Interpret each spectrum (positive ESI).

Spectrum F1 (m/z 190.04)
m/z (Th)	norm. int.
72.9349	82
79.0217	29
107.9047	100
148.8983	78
Likely inorganic or metal-containing ion. This scan alone may not settle the call. (p = 0.78). Observed at 81 s.

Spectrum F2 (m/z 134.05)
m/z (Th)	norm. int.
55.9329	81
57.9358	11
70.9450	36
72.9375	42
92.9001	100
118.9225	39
Likely inorganic or metal-containing ion. (p = 0.80). Observed at 81 s.

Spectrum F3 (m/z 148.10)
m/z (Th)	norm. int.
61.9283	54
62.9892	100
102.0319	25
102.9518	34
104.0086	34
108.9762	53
Likely inorganic or metal-containing ion. This scan alone may not settle the call. (p = 0.78). Observed at 81 s.

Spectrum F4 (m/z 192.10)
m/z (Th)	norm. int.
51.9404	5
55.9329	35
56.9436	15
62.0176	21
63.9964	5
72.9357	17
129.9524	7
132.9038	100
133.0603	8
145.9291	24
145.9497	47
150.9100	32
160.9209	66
Likely inorganic or metal-containing ion. This scan alone may not settle the call. (p = 0.78). Observed at 81 s.

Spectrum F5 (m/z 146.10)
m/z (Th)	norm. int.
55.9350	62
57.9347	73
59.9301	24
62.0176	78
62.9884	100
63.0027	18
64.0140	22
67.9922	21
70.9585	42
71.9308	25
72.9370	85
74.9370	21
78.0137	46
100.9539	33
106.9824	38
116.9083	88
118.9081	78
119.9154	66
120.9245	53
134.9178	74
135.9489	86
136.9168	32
Likely inorganic or metal-containing ion. This scan alone may not settle the call. (p = 0.78). Observed at 81 s.

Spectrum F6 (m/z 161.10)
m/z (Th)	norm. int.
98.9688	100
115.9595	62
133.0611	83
Likely inorganic or metal-containing ion. This scan alone may not settle the call. (p = 0.78). Observed at 82 s.

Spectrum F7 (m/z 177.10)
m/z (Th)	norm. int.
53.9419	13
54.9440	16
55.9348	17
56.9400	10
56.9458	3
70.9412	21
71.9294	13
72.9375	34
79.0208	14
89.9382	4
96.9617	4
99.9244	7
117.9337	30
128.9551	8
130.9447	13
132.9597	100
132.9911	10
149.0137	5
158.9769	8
Likely inorganic or metal-containing ion. (p = 0.80). Observed at 82 s.

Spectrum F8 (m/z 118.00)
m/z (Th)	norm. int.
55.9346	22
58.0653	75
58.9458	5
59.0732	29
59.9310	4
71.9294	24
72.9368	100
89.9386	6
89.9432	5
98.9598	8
Likely inorganic or metal-containing ion. (p = 0.80). Observed at 82 s.

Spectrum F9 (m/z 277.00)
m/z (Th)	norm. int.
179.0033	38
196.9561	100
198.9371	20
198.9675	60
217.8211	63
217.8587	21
Likely inorganic or metal-containing ion. This scan alone may not settle the call. (p = 0.78). Observed at 82 s.

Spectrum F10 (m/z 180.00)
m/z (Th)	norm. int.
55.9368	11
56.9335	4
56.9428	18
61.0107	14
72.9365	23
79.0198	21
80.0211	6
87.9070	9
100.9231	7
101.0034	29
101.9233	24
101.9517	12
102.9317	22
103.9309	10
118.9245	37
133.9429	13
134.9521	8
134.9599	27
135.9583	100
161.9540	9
Likely inorganic or metal-containing ion. (p = 0.80). Observed at 82 s.

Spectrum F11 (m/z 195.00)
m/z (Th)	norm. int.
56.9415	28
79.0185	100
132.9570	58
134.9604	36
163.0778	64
Likely inorganic or metal-containing ion. This scan alone may not settle the call. (p = 0.78). Observed at 82 s.

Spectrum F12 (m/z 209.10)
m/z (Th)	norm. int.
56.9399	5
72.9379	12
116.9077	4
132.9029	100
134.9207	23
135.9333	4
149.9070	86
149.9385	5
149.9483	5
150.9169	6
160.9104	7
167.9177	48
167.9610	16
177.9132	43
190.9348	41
Likely inorganic or metal-containing ion. (p = 0.80). Observed at 82 s.

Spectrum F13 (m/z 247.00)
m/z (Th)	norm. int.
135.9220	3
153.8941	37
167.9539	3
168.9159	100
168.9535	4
Likely inorganic or metal-containing ion. (p = 0.80). Observed at 83 s.

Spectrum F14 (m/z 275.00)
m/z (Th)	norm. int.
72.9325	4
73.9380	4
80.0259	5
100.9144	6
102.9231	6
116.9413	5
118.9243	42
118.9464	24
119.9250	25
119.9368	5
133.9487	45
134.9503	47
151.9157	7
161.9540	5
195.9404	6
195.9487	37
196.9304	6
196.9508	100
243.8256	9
Likely inorganic or metal-containing ion. (p = 0.80). Observed at 83 s.

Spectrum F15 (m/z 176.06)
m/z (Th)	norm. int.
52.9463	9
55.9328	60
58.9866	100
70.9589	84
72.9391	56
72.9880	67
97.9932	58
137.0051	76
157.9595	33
Likely inorganic or metal-containing ion. This scan alone may not settle the call. (p = 0.78). Observed at 83 s.

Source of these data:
Mass spectrometer: ABI Sciex 5600 TripleTOF
Run type: standard
This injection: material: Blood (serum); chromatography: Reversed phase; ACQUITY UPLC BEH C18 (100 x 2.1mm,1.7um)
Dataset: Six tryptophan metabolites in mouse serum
